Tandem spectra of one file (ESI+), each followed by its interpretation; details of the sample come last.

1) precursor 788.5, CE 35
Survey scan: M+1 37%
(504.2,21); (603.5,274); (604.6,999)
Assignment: Tentative composition C42H79NO10P+. This scan alone may not settle the call. Retention 84.6 min.

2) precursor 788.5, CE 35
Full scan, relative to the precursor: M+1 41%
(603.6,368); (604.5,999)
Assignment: Tentative composition C42H79NO10P+. This scan alone may not settle the call. (p = 0.76). Retention 84.6 min.

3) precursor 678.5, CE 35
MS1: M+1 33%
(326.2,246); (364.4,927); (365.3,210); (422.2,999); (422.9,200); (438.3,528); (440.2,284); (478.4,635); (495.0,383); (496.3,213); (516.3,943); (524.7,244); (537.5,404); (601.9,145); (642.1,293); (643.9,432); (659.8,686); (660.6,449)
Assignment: Tentative composition C36H73NO8P+. Retention 84.7 min.

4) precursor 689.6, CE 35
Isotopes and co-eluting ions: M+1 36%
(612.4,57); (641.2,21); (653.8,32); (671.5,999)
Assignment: Likely inorganic or metal-containing ion. (p = 0.65). Retention 84.8 min.

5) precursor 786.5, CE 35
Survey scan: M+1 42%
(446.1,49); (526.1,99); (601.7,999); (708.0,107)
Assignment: Tentative composition C42H77NO10P+. This scan alone may not settle the call. Retention 85.0 min.

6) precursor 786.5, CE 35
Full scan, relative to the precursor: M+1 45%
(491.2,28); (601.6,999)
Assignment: Tentative composition C42H77NO10P+. This scan alone may not settle the call. Retention 85.0 min.

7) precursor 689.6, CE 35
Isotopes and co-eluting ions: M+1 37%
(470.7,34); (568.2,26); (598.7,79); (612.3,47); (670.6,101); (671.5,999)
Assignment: Likely inorganic or metal-containing ion. (p = 0.65). Retention 85.1 min.

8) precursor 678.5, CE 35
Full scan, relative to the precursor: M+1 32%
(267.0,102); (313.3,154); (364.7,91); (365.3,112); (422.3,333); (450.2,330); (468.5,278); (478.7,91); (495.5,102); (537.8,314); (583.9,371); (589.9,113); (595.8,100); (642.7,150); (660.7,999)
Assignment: Tentative composition C36H73NO8P+. This scan alone may not settle the call. Retention 85.1 min.

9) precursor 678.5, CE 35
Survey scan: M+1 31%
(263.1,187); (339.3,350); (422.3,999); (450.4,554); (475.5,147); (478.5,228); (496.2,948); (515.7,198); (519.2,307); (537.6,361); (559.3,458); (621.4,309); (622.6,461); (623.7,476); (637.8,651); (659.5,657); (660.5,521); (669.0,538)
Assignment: Tentative composition C36H73NO8P+. This scan alone may not settle the call. Retention 85.1 min.

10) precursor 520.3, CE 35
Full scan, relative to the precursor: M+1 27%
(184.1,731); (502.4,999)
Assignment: Tentative composition C26H51NO7P+. Retention 85.2 min.

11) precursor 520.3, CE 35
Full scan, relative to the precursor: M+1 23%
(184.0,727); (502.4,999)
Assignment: Tentative composition C26H51NO7P+. This scan alone may not settle the call. Retention 85.2 min.

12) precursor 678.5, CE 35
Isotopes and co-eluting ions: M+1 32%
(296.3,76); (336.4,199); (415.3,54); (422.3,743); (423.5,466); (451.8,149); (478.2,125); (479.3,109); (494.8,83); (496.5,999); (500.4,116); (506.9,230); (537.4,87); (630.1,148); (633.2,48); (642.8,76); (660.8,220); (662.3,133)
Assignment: Tentative composition C36H73NO8P+. Retention 85.2 min.

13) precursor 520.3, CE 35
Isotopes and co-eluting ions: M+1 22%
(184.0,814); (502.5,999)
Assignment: Tentative composition C26H51NO7P+. This scan alone may not settle the call. Retention 85.2 min.

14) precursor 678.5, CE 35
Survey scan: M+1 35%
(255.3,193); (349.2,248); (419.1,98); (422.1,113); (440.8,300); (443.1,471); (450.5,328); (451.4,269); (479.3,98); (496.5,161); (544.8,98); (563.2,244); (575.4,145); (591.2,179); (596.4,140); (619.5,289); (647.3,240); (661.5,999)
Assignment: Tentative composition C36H73NO8P+. This scan alone may not settle the call. Retention 85.2 min.

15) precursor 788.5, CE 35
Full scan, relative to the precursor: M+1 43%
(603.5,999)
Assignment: Tentative composition C42H79NO10P+. (p = 0.67). Retention 85.3 min.

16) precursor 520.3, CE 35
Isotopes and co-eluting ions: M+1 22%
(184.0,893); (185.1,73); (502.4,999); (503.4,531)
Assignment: Tentative composition C26H51NO7P+. This scan alone may not settle the call. Retention 85.3 min.

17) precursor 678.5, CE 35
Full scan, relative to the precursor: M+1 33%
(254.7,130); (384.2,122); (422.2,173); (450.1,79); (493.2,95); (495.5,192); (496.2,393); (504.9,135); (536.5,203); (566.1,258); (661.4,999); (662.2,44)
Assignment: Tentative composition C36H73NO8P+. Retention 85.3 min.

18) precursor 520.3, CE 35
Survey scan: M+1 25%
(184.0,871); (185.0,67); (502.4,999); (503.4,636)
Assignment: Tentative composition C26H51NO7P+. This scan alone may not settle the call. Retention 85.3 min.

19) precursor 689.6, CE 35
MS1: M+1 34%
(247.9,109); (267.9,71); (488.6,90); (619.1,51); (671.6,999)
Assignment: Likely inorganic or metal-containing ion. (p = 0.65). Retention 85.6 min.

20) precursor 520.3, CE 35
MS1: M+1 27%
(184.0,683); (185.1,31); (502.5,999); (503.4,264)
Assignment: Tentative composition C26H51NO7P+. Retention 85.7 min.

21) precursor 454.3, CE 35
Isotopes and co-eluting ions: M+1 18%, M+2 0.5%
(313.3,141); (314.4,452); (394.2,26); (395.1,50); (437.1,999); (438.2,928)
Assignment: Tentative composition C21H45NO7P+. Retention 85.7 min.

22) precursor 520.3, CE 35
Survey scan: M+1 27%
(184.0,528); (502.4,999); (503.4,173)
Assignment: Tentative composition C26H51NO7P+. Retention 85.7 min.

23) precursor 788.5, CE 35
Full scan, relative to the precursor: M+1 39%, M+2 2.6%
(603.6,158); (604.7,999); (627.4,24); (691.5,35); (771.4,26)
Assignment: Tentative composition C42H79NO10P+. Retention 86.4 min.

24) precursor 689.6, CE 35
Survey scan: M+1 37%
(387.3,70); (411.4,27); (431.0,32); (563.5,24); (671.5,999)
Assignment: Likely inorganic or metal-containing ion. (p = 0.65). Retention 86.7 min.

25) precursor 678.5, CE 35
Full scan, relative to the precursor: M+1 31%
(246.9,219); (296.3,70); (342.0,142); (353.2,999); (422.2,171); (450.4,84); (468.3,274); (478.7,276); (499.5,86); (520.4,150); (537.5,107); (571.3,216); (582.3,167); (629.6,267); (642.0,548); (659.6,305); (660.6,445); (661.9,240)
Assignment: Tentative composition C36H73NO8P+. Retention 86.8 min.

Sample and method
Listed for the study as a whole: food metagenome, blank sample
Acquired on: LTQ-FT (Thermo Fisher Scientific)
This injection: organism: food metagenome; food: Bread
Project: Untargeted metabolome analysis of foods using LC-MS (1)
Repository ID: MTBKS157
